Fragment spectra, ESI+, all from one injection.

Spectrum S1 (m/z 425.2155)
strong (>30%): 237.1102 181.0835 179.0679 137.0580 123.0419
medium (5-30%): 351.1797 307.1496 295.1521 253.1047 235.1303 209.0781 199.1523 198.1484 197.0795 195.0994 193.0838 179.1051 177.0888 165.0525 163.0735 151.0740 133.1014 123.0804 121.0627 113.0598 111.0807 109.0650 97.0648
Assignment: Ion C20H34NaO8+, likely [M+Na]+ of C20H34O8; structure open. Retention time: 556 s.
Peak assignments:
- 351.1797 = C19H27O6+ (CH7NaO2 lost)
- 295.1521 = C14H24NaO5+
- 253.1047 = C11H18NaO5+
- 237.1102 = C11H18NaO4+
- 235.1303 = C12H20NaO3+
- 209.0781 = C9H14NaO4+
- 197.0795 = C8H14NaO4+
- 195.0994 = C9H16NaO3+
- 193.0838 = C9H14NaO3+
- 181.0835 = C8H14NaO3+
- 179.1051 = C9H16NaO2+
- 179.0679 = C8H12NaO3+
- 177.0888 = C9H14NaO2+
- 165.0525 = C7H10NaO3+
- 163.0735 = C8H12NaO2+
- 151.0740 = C7H12NaO2+
- 137.0580 = C6H10NaO2+
- 133.1014 = C10H13+
- 123.0419 = C5H8NaO2+
- 121.0627 = C6H10NaO+
- 113.0598 = C6H9O2+
- 111.0807 = C7H11O+
- 109.0650 = C7H9O+
- 97.0648 = C6H9O+

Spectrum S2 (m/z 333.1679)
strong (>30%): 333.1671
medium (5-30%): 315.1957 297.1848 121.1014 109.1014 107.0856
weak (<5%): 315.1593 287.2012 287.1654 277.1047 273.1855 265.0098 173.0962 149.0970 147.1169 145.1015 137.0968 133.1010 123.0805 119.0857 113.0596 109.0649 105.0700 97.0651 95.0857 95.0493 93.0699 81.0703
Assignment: Ion C17H26NaO5+, likely [M+Na]+ of C17H26O5; structure open. This ion alone may not settle the call. Retention time: 557 s.
Peak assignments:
- 333.1671 = precursor
- 277.1047 = C13H18NaO5+ (C4H8 lost)
- 173.0962 = C12H13O+
- 149.0970 = C10H13O+
- 147.1169 = C11H15+
- 145.1015 = C11H13+
- 137.0968 = C9H13O+
- 133.1010 = C10H13+
- 121.1014 = C9H13+
- 119.0857 = C9H11+
- 113.0596 = C6H9O2+
- 109.1014 = C8H13+
- 109.0649 = C7H9O+
- 107.0856 = C8H11+
- 105.0700 = C8H9+
- 97.0651 = C6H9O+
- 95.0857 = C7H11+
- 95.0493 = C6H7O+
- 93.0699 = C7H9+
- 81.0703 = C6H9+

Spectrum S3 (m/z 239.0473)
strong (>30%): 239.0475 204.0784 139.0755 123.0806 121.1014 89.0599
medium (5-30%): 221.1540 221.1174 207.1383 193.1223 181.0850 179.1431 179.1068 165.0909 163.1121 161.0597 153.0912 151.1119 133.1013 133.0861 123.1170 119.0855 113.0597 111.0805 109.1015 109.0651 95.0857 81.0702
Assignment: Ion formula probably C12H12ClO3+. Retention time: 560 s.
Peak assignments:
- 239.0475 = precursor
- 204.0784 = C12H12O3+•
- 161.0597 = C10H9O2+ (C2H3ClO lost)
- 139.0755 = C8H11O2+ (C4HClO lost)
- 119.0855 = C9H11+
- 113.0597 = C6H9O2+
- 109.0651 = C7H9O+
- 81.0702 = C6H9+

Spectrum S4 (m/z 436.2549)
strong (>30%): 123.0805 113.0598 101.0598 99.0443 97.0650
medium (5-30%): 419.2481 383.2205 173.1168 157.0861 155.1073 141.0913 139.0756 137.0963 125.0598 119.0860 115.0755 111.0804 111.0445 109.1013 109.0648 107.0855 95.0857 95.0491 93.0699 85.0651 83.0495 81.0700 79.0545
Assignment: Ion C20H38NO9+, likely [M+NH4]+ of C20H34O9; structure open. Retention time: 561 s.
Peak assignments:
- 173.1168 = C9H17O3+
- 157.0861 = C8H13O3+
- 155.1073 = C9H15O2+
- 141.0913 = C8H13O2+
- 139.0756 = C8H11O2+
- 137.0963 = C9H13O+
- 125.0598 = C7H9O2+
- 119.0860 = C9H11+
- 115.0755 = C6H11O2+
- 113.0598 = C6H9O2+
- 111.0804 = C7H11O+
- 111.0445 = C6H7O2+
- 109.1013 = C8H13+
- 109.0648 = C7H9O+
- 107.0855 = C8H11+
- 101.0598 = C5H9O2+
- 99.0443 = C5H7O2+
- 97.0650 = C6H9O+
- 95.0857 = C7H11+
- 95.0491 = C6H7O+
- 93.0699 = C7H9+
- 85.0651 = C5H9O+
- 83.0495 = C5H7O+
- 81.0700 = C6H9+
- 79.0545 = C6H7+

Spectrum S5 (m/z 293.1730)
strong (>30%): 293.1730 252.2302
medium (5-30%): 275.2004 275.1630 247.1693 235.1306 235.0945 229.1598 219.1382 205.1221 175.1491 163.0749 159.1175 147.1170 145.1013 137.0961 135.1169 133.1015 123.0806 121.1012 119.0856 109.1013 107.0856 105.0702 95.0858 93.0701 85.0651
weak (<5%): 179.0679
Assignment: Losses from the precursor: H2O to 275.1630. Fragments with one fitting formula: 147.1170 C11H15+, 145.1013 C11H13+, 137.0961 C9H13O+, 135.1169 C10H15+, 121.1012 C9H13+, 119.0856 C9H11+, 109.1013 C8H13+, 107.0856 C8H11+, 105.0702 C8H9+, 95.0858 C7H11+, 93.0701 C7H9+, 85.0651 C5H9O+. Retention time: 562 s.

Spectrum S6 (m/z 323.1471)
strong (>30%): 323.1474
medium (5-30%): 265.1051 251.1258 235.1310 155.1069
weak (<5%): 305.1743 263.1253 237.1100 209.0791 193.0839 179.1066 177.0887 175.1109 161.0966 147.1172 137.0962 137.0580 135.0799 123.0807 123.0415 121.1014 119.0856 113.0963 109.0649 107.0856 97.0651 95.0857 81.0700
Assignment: Ion C15H24NaO6+, likely [M+Na]+ of C15H24O6; structure open. Retention time: 564 s.
Peak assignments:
- 323.1474 = precursor
- 265.1051 = C12H18NaO5+ (C3H6O lost)
- 263.1253 = C13H20NaO4+ (C2H4O2 lost)
- 251.1258 = C12H20NaO4+ (C3H4O2 lost)
- 237.1100 = C11H18NaO4+ (C4H6O2 lost)
- 235.1310 = C12H20NaO3+ (C3H4O3 lost)
- 209.0791 = C9H14NaO4+
- 193.0839 = C9H14NaO3+
- 179.1066 = C11H15O2+
- 177.0887 = C9H14NaO2+
- 175.1109 = C12H15O+
- 161.0966 = C11H13O+
- 155.1069 = C9H15O2+
- 147.1172 = C11H15+
- 137.0962 = C9H13O+
- 137.0580 = C6H10NaO2+
- 135.0799 = C9H11O+
- 123.0415 = C5H8NaO2+
- 121.1014 = C9H13+
- 119.0856 = C9H11+
- 113.0963 = C7H13O+
- 109.0649 = C7H9O+
- 107.0856 = C8H11+
- 97.0651 = C6H9O+
- 95.0857 = C7H11+
- 81.0700 = C6H9+

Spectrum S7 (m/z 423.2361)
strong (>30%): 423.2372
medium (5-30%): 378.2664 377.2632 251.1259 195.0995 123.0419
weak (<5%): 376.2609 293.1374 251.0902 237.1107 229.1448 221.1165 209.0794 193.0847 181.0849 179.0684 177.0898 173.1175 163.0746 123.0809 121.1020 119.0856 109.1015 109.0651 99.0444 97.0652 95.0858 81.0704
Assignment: Ion C21H36NaO7+, likely [M+Na]+ of C21H36O7; structure open. Retention time: 565 s.
Peak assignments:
- 423.2372 = precursor
- 251.1259 = C12H20NaO4+
- 251.0902 = C11H16NaO5+
- 237.1107 = C11H18NaO4+
- 221.1165 = C13H17O3+
- 209.0794 = C9H14NaO4+
- 195.0995 = C9H16NaO3+
- 193.0847 = C9H14NaO3+
- 179.0684 = C8H12NaO3+
- 177.0898 = C9H14NaO2+
- 173.1175 = C9H17O3+
- 163.0746 = C10H11O2+
- 123.0419 = C5H8NaO2+
- 121.1020 = C9H13+
- 119.0856 = C9H11+
- 109.1015 = C8H13+
- 109.0651 = C7H9O+
- 99.0444 = C5H7O2+
- 97.0652 = C6H9O+
- 95.0858 = C7H11+
- 81.0704 = C6H9+

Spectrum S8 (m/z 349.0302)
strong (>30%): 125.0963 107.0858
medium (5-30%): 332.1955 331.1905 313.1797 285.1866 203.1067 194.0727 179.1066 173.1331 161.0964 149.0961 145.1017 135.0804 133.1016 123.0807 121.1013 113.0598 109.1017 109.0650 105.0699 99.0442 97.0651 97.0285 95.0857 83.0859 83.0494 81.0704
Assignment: Tentative formulas, best first: C17H14ClO4S+ (73% of fragment height). Fragments with one fitting formula: 145.1017 C11H13+, 135.0804 C9H11O+, 133.1016 C10H13+, 125.0963 C8H13O+, 121.1013 C9H13+, 113.0598 C6H9O2+, 109.1017 C8H13+, 109.0650 C7H9O+, 107.0858 C8H11+, 105.0699 C8H9+, 99.0442 C5H7O2+, 97.0651 C6H9O+, 97.0285 C5H5O2+, 95.0857 C7H11+, 83.0859 C6H11+, 83.0494 C5H7O+, 81.0704 C6H9+. Retention time: 572 s.

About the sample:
Source given for the study: environmental samples
MS platform: Q Exactive
This injection: material: seawater dissolved organic matter extract; extract: PPL solid-phase extraction, methanol eluate; setting: dark incubation experiment
Project: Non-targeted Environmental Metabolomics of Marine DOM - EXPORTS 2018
